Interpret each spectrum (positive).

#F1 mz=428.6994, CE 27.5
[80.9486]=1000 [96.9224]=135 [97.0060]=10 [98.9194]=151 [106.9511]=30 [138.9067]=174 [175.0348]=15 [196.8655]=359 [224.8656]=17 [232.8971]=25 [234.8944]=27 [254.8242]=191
Likely inorganic or metal-containing ion. Retention 0.8 min.

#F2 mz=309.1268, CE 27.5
[57.0344]=42[C3H5O+] [59.0500]=604[C3H7O+] [75.0448]=20 [83.0862]=29 [91.0548]=26 [100.0399]=60[C4H6NO2+] [101.0967]=168[C6H13O+] [104.0534]=20 [117.0914]=159[C6H13O2+] [128.0532]=338[C6H10NS+] [136.0759]=118[C8H10NO+ from *NC(=O)Cc1ccccc1] [146.0636]=63[C6H12NOS+] [174.0587]=1000[C7H12NO2S+ from *CC1NC(C(=O)O)C(C)(C)S1] [175.1332]=21 [177.1025]=155[C10H13N2O+] [263.1217]=177[C14H19N2OS+] [292.1006]=20 [309.1276]=414[C15H21N2O3S+ (precursor)]
[M+H]+ of C15H20N2O3S, probably benzylpenilloic acid, CC1(C)SC(CNC(=O)Cc2ccccc2)NC1C(=O)O. Likely class: Carboxylic acids and derivatives. Retention 0.9 min.
Possible structures for C15H20N2O3S [M+H]+ (probability): 0.75 benzylpenilloic acid, CC1(C)SC(CNC(=O)Cc2ccccc2)NC1C(=O)O; 0.25 other

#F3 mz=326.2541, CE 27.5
[57.0343]=80[C3H5O+] [59.0500]=1000[C3H7O+] [73.0656]=163[C4H9O+] [80.9486]=282 [82.9456]=293 [87.0448]=104[C4H7O2+] [89.0604]=88[C4H9O2+] [96.0432]=69 [97.0064]=149 [98.9847]=254 [101.0967]=240[C6H13O+] [103.0760]=85[C5H11O2+] [117.0915]=702[C6H13O2+] [127.0757]=106[C7H11O2+] [131.0709]=136[C6H11O3+] [175.1337]=100[C9H19O3+] [198.8630]=79 [203.1096]=91
[M+NH4]+ of C15H32O6; best candidate, uncertain: PPG (5), CC(O)COC(C)COC(C)COC(C)COC(C)CO. Likely class: Organooxygen compounds. Retention 0.9 min.
Possible structures for C15H32O6 [M+NH4]+ (probability): 0.53 PPG (5), CC(O)COC(C)COC(C)COC(C)COC(C)CO; 0.19 OCCCOCCCOCCCOCCCOCCCO; 0.28 other

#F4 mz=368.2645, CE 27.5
[59.0500]=224[C3H7O+] [90.0555]=156 [91.0547]=59[C7H7+] [97.0073]=171 [101.0603]=1000[C5H9O2+] [101.0965]=79[C6H13O+] [106.0635]=50 [115.0761]=56[C6H11O2+] [117.0918]=54[C6H13O2+] [129.9980]=53 [160.0432]=439 [161.0465]=294 [162.8740]=53 [183.8494]=51 [217.0646]=178 [218.0682]=101 [221.0466]=124 [254.0807]=53
Best ion formula, uncertain: C17H38NO7+. This spectrum alone may not be enough to confirm it. Retention 1.0 min.

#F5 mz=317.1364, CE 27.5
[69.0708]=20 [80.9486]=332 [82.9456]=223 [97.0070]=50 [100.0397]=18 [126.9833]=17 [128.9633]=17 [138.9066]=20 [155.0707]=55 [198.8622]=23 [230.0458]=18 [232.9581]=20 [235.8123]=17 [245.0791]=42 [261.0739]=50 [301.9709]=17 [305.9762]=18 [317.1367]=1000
Precursor loses C4H8 to 261.0739. Low-mass fragments fit 155.0707 C8H11O3+, 100.0397 C4H6NO2+. Formula: undetermined. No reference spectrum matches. Retention 1.1 min.

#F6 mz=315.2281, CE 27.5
[80.9486]=560 [81.0706]=34 [82.9456]=152 [90.0556]=54[C3H8NO2+] [92.0582]=27 [97.0083]=42 [102.0555]=134[C4H8NO2+] [105.0340]=71[C7H5O+] [129.0551]=27 [137.1327]=178[C10H17+] [138.9065]=26 [139.1124]=28 [140.9039]=25 [149.0600]=1000[C9H9O2+] [180.1387]=26 [198.8626]=45 [226.1801]=114[C13H24NO2+] [269.1865]=564[C14H25N2O3+]
Best ion formula, uncertain: C16H31N2O4+. The spectrum may be mixed. Retention 1.1 min.

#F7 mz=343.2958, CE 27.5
[65.8934]=28 [65.8950]=192 [70.0566]=14 [80.9486]=252 [90.9774]=82 [94.1228]=15 [97.0085]=45 [125.1080]=20 [158.9641]=17 [164.9209]=80 [166.9169]=22 [172.9560]=30 [216.9233]=33 [240.2327]=1000[C15H30NO+] [276.1684]=27 [280.2003]=15 [302.7264]=13 [338.7054]=14
Composition C19H39N2O3+; not identified further. This scan alone may not settle the call. The spectrum may be mixed. Retention 1.2 min.

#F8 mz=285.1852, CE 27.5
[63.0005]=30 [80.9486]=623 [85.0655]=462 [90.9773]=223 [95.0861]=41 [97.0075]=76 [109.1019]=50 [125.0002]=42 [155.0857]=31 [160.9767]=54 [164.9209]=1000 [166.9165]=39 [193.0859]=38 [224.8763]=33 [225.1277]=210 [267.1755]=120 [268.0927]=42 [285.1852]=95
Low-mass fragments fit 109.1019 C8H13+. Formula: undetermined. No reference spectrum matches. The spectrum may be mixed. Retention 1.3 min.

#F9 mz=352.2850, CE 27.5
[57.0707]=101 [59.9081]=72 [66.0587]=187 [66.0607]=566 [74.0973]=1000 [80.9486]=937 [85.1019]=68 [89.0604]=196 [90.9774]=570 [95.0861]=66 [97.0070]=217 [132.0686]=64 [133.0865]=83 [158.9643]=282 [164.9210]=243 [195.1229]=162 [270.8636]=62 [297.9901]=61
Low-mass fragments fit 133.0865 C6H13O3+, 95.0861 C7H11+, 89.0604 C4H9O2+. Often a marker: 89.0604 (polyethylene glycol unit); isomers are possible. Formula: undetermined. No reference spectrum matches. The spectrum may be mixed. Retention 1.9 min.

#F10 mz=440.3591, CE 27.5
[57.0708]=238[C4H9+] [71.0863]=261[C5H11+] [85.1020]=160[C6H13+] [89.0604]=1000[C4H9O2+] [90.9773]=926 [97.0081]=182 [107.0706]=87[C4H11O3+] [133.0863]=781[C6H13O3+] [149.1176]=226[C7H17O3+] [158.9646]=399 [164.9211]=99 [177.1127]=363[C8H17O4+] [182.8479]=93 [195.1229]=94[C8H19O5+] [283.1756]=187[C12H27O7+] [295.9536]=88 [335.8468]=86 [372.1662]=95
[M+NH4]+ of C22H46O7; a weak lead is CCCCCCCCCCOCCOCCOCCOCCOCCOCCO or something close to it. Likely class: Organooxygen compounds. Retention 2.0 min.
Possible structures for C22H46O7 [M+NH4]+ (probability): 0.61 CCCCCCCCCCOCCOCCOCCOCCOCCOCCO; 0.03 CC(C)CCCCCCCOCCOCCOCCOCCOCCOCCO; 0.36 other

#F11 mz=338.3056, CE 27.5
[66.0198]=116 [80.9485]=151 [82.9455]=135 [97.0059]=348 [97.0091]=213 [101.0605]=249[C5H9O2+] [121.1017]=93[C9H13+] [149.1328]=112[C11H17+] [151.1116]=136[C10H15O+] [164.9209]=567 [222.8794]=214 [257.2270]=402[C19H29+] [275.2374]=1000[C19H31O+] [299.7469]=100
Best ion formula, uncertain: C21H40NO2+. Retention 2.1 min.

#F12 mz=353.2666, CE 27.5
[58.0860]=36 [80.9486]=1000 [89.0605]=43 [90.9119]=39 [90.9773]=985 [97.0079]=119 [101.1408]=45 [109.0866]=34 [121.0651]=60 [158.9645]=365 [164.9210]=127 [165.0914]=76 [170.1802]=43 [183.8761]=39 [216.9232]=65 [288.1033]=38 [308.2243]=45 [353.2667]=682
Low-mass fragments fit 121.0651 C8H9O+. Formula: undetermined. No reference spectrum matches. The spectrum may be mixed. Retention 2.6 min.

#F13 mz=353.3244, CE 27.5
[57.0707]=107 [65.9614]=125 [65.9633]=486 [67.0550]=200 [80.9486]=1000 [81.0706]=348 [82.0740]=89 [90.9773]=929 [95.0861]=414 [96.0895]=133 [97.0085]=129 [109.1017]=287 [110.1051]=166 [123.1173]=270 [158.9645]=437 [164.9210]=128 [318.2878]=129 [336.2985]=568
Best ion formula, uncertain: C22H42NO2+. What was isolated is the M+1 isotope of that ion. The spectrum may be mixed. Retention 3.4 min.

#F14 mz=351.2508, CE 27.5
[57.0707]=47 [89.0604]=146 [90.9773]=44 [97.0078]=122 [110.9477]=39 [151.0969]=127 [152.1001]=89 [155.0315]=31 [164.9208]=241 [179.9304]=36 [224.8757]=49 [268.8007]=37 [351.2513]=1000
Best ion formula, uncertain: C19H36NaO4+. Another ion of the same compound would help confirm this. Retention 3.5 min.

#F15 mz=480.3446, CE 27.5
[65.9934]=301 [65.9954]=88 [80.9485]=88 [86.0971]=247[C5H12N+] [89.0603]=61 [90.9772]=71 [97.0061]=90[CH6O3P+] [104.1075]=1000[C5H14NO+] [125.0002]=103[C2H6O4P+] [181.0265]=160[C5H10O5P+] [184.0737]=272[C5H15NO4P+] [216.9234]=67 [218.9202]=56 [223.0638]=58 [240.1000]=177[C8H19NO5P+] [306.8519]=60 [339.2891]=65 [480.3462]=785[C24H51NO6P+ (precursor)]
Likely the lipid LPC O-16:1 (C24H50NO6P, [M+H]+). Retention 3.8 min.

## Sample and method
Organism or sample type: Homo sapiens
Acquired on: Thermo Q Exactive Orbitrap
Extract: ACN phase
Method: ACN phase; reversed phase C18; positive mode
Time: day 19
Material: Adipocyte spheroids
Strain: TERT-hWA
Treatment: adipogenic differentiation cocktail
Data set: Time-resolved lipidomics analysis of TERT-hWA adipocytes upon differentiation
